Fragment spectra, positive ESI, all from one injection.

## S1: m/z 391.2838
373.3850=0.10,279.1595=1.00 [C16H23O4+ loss of C8H16],261.0937=0.06,209.1322=0.05 [C16H17+ loss of C8H22O4],166.9571=0.22,148.9951=0.52,113.1198=0.09,71.0580=0.09
-> Ion formula probably C24H39O4+. Confidence 0.86. Retention 1199 s.
Ranked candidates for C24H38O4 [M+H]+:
Bis(2-ethylhexyl) terephthalate, CCCCC(CC)COC(=O)c1ccc(C(=O)OCC(CC)CCCC)cc1 (10%)
bis(2-ethylhexyl) benzene-1,3-dicarboxylate, CCCCC(CC)COC(=O)c1cccc(C(=O)OCC(CC)CCCC)c1 (4%)
other (86%)

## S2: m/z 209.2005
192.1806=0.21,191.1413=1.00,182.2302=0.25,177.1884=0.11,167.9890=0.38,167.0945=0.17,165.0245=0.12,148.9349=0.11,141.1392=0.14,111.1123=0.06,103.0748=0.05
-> Losses from the precursor: C5H8 to 141.1392. Low-mass fragments fit 141.1392 C8H17N2+. Retention 1213 s.

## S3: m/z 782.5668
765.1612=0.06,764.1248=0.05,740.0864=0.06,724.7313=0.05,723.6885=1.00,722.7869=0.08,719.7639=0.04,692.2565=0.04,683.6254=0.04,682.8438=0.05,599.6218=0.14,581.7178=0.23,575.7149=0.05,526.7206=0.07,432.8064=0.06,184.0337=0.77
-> Ion formula probably C44H81NO8P+. Much of the strong signal is not assigned to this ion. Retention 1214 s.

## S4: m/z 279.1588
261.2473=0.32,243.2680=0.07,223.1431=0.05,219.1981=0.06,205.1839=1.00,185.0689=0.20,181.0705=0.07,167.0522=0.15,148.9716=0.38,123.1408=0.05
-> Composition C16H23O4+; not identified further. A better scan would help confirm this. Much of the strong signal is not assigned to this ion. Retention 1222 s.

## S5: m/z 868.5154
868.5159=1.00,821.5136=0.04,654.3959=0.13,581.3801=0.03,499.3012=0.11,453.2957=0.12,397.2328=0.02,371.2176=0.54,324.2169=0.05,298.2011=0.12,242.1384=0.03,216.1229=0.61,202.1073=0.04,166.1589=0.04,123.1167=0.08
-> Low-mass fragments fit 166.1589 C11H20N+, 123.1167 C9H15+. Retention 1224 s.

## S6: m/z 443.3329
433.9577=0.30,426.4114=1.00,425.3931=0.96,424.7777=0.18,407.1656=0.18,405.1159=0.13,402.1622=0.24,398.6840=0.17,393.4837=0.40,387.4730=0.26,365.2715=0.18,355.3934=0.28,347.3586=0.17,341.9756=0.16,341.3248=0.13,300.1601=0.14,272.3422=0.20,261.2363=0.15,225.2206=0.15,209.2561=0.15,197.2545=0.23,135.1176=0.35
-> Ion formula probably C23H48NaO6+. Another ion of the same compound would help confirm this. Retention 1248 s.

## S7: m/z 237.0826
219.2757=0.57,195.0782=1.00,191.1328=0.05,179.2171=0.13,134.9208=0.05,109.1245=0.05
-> Likely calcium adduct ion: CaC8H21O3S+. A better scan would help confirm this. Confidence 0.91. Retention 1250 s.

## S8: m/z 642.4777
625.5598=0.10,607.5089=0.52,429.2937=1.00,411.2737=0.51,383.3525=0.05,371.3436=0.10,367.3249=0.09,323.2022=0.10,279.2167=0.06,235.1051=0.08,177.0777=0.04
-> Composition C32H68NO11+; not identified further. A better scan would help confirm this. Much of the strong signal is not assigned to this ion. Retention 1275 s.

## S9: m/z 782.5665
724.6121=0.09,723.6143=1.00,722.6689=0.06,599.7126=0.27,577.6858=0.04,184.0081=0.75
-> Ion formula probably C44H81NO8P+. Much of the strong signal is not assigned to this ion. Retention 1276 s.

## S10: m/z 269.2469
269.2464=0.31 [C17H33O2+ (precursor)],237.2211=0.66 [C16H29O+ loss of CH4O],229.9234=0.13,219.2106=1.00 [C16H27+ loss of CH6O2],177.1639=0.08,167.1431=0.08 [C11H19O+ loss of C6H14O],163.1480=0.26,153.1277=0.11 [C10H17O+ loss of C7H16O],149.1324=0.37,139.1119=0.12 [C9H15O+ loss of C8H18O],137.1324=0.09 [C10H17+ loss of C7H16O2],135.1167=0.33 [C10H15+ loss of C7H18O2],128.9538=0.06,125.0962=0.13 [C8H13O+ loss of C9H20O],123.1167=0.13 [C9H15+ loss of C8H18O2],121.1012=0.19 [C9H13+ loss of C8H20O2],111.1166=0.10 [C8H15+ loss of C9H18O2],111.0805=0.08 [C7H11O+ loss of C10H22O],109.1009=0.19 [C8H13+ loss of C9H20O2],107.0854=0.09 [C8H11+ loss of C9H22O2],97.1009=0.21 [C7H13+ loss of C10H20O2],95.0852=0.17 [C7H11+ loss of C10H22O2]
-> Tentatively the lipid FA 16:1 methyl ester (C17H32O2, [M+H]+). Confidence 0.55. Retention 1279 s.

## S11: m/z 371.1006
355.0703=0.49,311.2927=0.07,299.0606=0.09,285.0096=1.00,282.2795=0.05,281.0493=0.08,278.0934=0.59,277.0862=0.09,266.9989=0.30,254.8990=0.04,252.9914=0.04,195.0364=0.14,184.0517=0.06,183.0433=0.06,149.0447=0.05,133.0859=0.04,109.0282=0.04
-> Reads as siloxane background ion. Confidence 0.95. Retention 1299 s.

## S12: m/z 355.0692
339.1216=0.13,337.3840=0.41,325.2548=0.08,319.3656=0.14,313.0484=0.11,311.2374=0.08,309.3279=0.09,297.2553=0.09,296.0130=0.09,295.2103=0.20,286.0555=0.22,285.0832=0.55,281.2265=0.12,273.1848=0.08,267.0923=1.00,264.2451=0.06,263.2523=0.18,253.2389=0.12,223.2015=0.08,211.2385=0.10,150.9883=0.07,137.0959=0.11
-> Reads as siloxane background ion. A better scan would help confirm this. Confidence 0.93. Retention 1301 s.

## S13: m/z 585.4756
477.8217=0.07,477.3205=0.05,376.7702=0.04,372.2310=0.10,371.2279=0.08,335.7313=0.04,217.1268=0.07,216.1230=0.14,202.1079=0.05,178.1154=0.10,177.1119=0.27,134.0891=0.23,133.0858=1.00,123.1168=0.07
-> Low-mass fragments fit 133.0858 C6H13O3+, 123.1168 C9H15+. Commonly read as 133.0858 (polyethylene glycol unit), though other structures fit. Retention 1306 s.

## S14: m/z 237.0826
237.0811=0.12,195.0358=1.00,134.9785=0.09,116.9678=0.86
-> Likely calcium adduct ion: CaC8H21O3S+. Confidence 0.93. Retention 1312 s.

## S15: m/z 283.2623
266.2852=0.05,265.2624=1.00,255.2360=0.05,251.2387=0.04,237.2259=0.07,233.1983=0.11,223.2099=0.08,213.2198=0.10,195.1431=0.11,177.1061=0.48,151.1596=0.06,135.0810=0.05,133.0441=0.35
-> Ion formula probably C18H35O2+. Much of the strong signal is not assigned to this ion. Retention 1360 s.

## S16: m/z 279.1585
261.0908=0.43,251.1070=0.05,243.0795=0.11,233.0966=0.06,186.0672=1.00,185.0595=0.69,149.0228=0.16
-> Ion formula probably C16H23O4+. Much of the strong signal is not assigned to this ion. Retention 1416 s.

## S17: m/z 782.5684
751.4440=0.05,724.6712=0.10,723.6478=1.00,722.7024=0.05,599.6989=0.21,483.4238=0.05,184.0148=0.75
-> Ion formula probably C44H81NO8P+. Much of the strong signal is not assigned to this ion. Retention 1418 s.

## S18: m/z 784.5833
767.7040=0.14,766.7194=0.08,726.6708=0.05,725.7641=0.24,599.7249=0.07,184.0362=1.00 [C4H11NO5P+]
-> Likely the lipid PC 36:3 (C44H82NO8P, [M+H]+). Confidence 0.75. Retention 1434 s.

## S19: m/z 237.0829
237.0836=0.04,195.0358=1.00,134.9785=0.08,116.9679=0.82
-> Likely calcium adduct ion: CaC8H21O3S+. Confidence 0.93. Retention 1436 s.

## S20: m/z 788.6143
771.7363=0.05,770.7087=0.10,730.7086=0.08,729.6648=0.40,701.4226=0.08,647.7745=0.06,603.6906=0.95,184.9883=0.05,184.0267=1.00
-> Ion formula probably C44H87NO8P+. Much of the strong signal is not assigned to this ion. Retention 1454 s.

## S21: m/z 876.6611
184.0733=0.07,177.1120=0.23 [C8H17O4+],175.0964=0.04 [C8H15O4+],133.0858=1.00 [C6H13O3+],131.0705=0.06 [C6H11O3+],117.0907=0.19 [C6H13O2+],111.1168=0.04 [C8H15+],97.1012=0.08 [C7H13+]
-> C44H94NO15+; most likely C44H90O15 as [M+NH4]+. No structure assigned. Confidence 0.82. Retention 1494 s.
Ranked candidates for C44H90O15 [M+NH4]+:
CCCCCCCCCCCCCCCCOCCOCCOCCOCCOCCOCCOCCOCCOCCOCCOCCOCCOCCOCCO (48%)
other (52%)

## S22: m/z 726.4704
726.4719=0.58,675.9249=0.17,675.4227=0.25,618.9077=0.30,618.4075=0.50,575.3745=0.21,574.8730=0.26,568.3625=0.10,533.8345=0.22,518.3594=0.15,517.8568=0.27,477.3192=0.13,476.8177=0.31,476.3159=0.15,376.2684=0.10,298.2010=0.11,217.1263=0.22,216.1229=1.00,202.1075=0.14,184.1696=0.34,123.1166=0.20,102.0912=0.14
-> Low-mass fragments fit 123.1166 C9H15+, 102.0912 C5H12NO+. Retention 1538 s.

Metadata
Organism: Papio anubis
Instrument: LTQ Orbitrap Velos (Thermo Scientific)
This injection: material: fetal cardiac tissue
Study: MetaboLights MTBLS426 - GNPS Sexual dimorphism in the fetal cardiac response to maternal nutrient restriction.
